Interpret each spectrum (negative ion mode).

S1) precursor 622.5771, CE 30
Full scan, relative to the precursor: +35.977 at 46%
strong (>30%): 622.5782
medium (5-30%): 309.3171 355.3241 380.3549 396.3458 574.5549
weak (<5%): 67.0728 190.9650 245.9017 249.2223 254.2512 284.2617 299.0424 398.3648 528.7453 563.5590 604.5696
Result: Ion formula probably C39H76NO4-. This scan alone may not settle the call. Retention 1020 s.

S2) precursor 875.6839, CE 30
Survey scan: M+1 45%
strong (>30%): 168.0430 [C4H11NO4P-] 801.6475 [C45H90N2O7P- (loss of C3H6O2)]
medium (5-30%): 297.2798 [C19H37O2-] 802.6573
weak (<5%): 122.9855 295.2626 296.2700 298.2813 358.0721 363.1580
Result: Probably SM 41:1;O3, C46H93N2O7P, as [M+CH3COO]-. Confidence 0.86. Retention 1020 s.

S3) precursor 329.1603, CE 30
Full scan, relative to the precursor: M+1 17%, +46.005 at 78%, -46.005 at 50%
strong (>30%): 59.0139 [C2H3O2-] 87.0088 [C3H3O3-] 143.0711 [C7H11O3-] 329.1609 [C16H25O7- precursor]
medium (5-30%): 53.9697
Result: The ion is C16H25O7-. This scan alone may not settle the call. Confidence 0.90. Retention 1022 s.

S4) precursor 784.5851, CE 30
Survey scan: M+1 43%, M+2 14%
strong (>30%): 279.2328 [C18H31O2-] 325.3127
medium (5-30%): 100.9331 116.0744 141.8212 265.2189 267.2314 284.3232 295.2659 309.2803 [C20H37O2-] 498.0237 506.2819 784.5929 [C44H83NO8P- precursor]
Result: Likely formula C44H84NO8P ([M-H]-, ion C44H83NO8P-). This scan alone may not settle the call. Confidence 0.79. Retention 1020 s.

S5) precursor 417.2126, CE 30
strong (>30%): 59.0138 [C2H3O2-]
medium (5-30%): 54.9709 87.0087 [C3H3O3-] 135.8379 143.0704 [C7H11O3-]
Result: Ion formula probably C20H33O9-. Confidence 0.77. The spectrum may be mixed. Retention 1022 s.

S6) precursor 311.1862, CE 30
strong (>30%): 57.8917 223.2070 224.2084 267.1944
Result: Likely formula C17H28O5 ([M-H]-, ion C17H27O5-). The spectrum may be mixed. Retention 1020 s.

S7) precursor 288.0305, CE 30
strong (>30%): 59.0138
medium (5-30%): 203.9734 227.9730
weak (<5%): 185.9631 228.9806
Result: Tentative formulas, best first: C7H15NO7PS-, score 0.10. The spectrum may be mixed. Retention 1022 s.

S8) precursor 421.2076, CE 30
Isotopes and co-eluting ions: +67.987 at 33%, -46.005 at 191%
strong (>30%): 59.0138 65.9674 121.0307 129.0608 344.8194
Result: Ion formula probably C19H33O10-. This scan alone may not settle the call. Much of the strong signal is not assigned to this ion. Retention 1021 s.

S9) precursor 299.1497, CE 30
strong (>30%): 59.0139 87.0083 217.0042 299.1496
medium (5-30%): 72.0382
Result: Ion formula probably C15H23O6-. This scan alone may not settle the call. The spectrum may be mixed. Retention 1020 s.

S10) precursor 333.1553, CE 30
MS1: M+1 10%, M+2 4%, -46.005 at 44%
strong (>30%): 59.0138 [C2H3O2-] 87.0091 [C3H3O3-] 333.1528 [C15H25O8- precursor]
medium (5-30%): 57.0346 [C3H5O-] 113.0606 [C6H9O2-] 239.9195 244.7909 301.7721
Result: Ion formula probably C15H25O8-. Confidence 0.88. Retention 1022 s.

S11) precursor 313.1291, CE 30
strong (>30%): 59.0137 [C2H3O2-] 91.0218
medium (5-30%): 87.0089 [C3H3O3-]
Result: Ion formula probably C15H21O7-. Another ion of the same compound would help confirm this. Confidence 0.87. The spectrum may be mixed. Retention 1021 s.

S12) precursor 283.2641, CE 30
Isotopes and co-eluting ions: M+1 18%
strong (>30%): 283.2641 [C18H35O2- precursor]
weak (<5%): 59.0139 [C2H3O2-] 83.0500 [C5H7O-] 201.0251
Result: Ion formula probably C18H35O2-. May be an in-source fragment. Confidence 0.87. Retention 1022 s.

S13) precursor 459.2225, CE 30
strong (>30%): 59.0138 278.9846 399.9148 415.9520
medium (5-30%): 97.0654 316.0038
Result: Unassigned. The spectrum may be mixed. Retention 1021 s.

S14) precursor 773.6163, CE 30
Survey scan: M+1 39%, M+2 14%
strong (>30%): 140.0116 [C2H7NO4P-] 773.6183 [C43H86N2O7P- precursor]
medium (5-30%): 85.9583
weak (<5%): 94.8969
Result: Tentatively the lipid PE-Cer 41:1;O3 (C43H87N2O7P, [M-H]-). Confidence 0.62. Retention 1021 s.

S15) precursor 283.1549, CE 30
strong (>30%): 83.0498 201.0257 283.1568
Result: The ion is C15H23O5-. This scan alone may not settle the call. The spectrum may be mixed. Retention 1020 s.

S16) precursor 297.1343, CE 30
strong (>30%): 121.0294 [C7H5O2-] 148.1317 215.0928 [C10H15O5- (loss of C5H6O)] 258.2799
Result: The ion is C15H21O6-. This scan alone may not settle the call. Confidence 0.96. The spectrum may be mixed. Retention 1020 s.

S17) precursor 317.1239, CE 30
strong (>30%): 59.0138 [C2H3O2-] 87.0087 [C3H3O3-] 99.0452 [C5H7O2-] 113.0608 [C6H9O2-]
medium (5-30%): 57.0346 [C3H5O-] 59.0571 70.0020 234.9771 235.9714
Result: The ion is C14H21O8-. This scan alone may not settle the call. Confidence 0.97. The spectrum may be mixed. Retention 1021 s.

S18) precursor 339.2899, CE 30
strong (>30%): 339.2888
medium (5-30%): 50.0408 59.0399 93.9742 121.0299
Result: Ion formula probably C21H39O3-. The spectrum may be mixed. Retention 1021 s.

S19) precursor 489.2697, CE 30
strong (>30%): 59.0137 [C2H3O2-] 61.9883 97.0661 [C6H9O-]
Result: Ion formula probably C24H41O10-. Confidence 0.64. The spectrum may be mixed. Retention 1021 s.

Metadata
Species: Caenorhabditis elegans
MS platform: Thermo Orbitrap ID-X Tribrid
Sample metadata: material: whole worms (day 1 adults); medium: NGM plates with OP50, 51 mM NaCl; method: negative mode lipidomics, C18; genotype: osm-8(dr170) mutant; time: day 1 adult; sample source: C.Elegans tissue
Project: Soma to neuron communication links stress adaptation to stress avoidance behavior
